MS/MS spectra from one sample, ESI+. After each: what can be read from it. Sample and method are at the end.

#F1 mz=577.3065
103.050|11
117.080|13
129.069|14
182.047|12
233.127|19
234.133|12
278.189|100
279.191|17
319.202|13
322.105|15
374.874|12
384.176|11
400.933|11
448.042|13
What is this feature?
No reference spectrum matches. No confident formula. Retention 5.6 min.

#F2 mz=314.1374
168.081|2
184.111|20 "C13H14N+"
185.039|2
185.116|3
196.114|2
212.107|19 "C14H14NO+"
213.112|5
213.137|2
240.102|5 "C15H14NO2+ (*c1cc2cc3c4c(c2oc1=O)CCCN4CCC3)"
241.102|3
268.096|100 "C16H14NO3+"
269.101|15
270.103|3
286.109|6 "C16H16NO4+"
Identity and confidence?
Likely Coumarin 314, CCOC(=O)c1cc2cc3c4c(c2oc1=O)CCCN4CCC3 (C18H19NO4, [M+H]+). Likely class: Coumarins and derivatives. (p = 0.86). Retention 5.9 min.
Ranked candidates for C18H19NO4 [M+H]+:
Coumarin 314, CCOC(=O)c1cc2cc3c4c(c2oc1=O)CCCN4CCC3, p=0.86
other, p=0.14

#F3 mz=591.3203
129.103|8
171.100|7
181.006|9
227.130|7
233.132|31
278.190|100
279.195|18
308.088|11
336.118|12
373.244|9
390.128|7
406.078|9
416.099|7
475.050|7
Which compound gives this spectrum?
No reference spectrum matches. No confident formula. Retention 6.1 min.

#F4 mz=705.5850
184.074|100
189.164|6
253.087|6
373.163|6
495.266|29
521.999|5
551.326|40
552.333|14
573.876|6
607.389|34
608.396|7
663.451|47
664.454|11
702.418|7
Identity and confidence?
C39H82N2O6P+; most likely C39H81N2O6P as [M+H]+. No structure assigned. Some main peaks are unassigned, so the spectrum may be mixed. Retention 9.9 min.

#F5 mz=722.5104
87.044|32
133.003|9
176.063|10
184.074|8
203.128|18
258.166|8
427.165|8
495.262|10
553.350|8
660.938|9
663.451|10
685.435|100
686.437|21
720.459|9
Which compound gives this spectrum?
Best ion formula, uncertain: C41H73NO7P+. Some main peaks are unassigned, so the spectrum may be mixed. Retention 10.1 min.

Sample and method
MS platform: maXis
Preparation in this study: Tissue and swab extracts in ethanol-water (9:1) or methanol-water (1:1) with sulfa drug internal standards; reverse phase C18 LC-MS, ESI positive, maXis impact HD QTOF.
Method: extraction ethanol-water (9:1); C18 positive ESI
Run type: pooled QC
Project: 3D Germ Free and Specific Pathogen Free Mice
Keywords: mouse
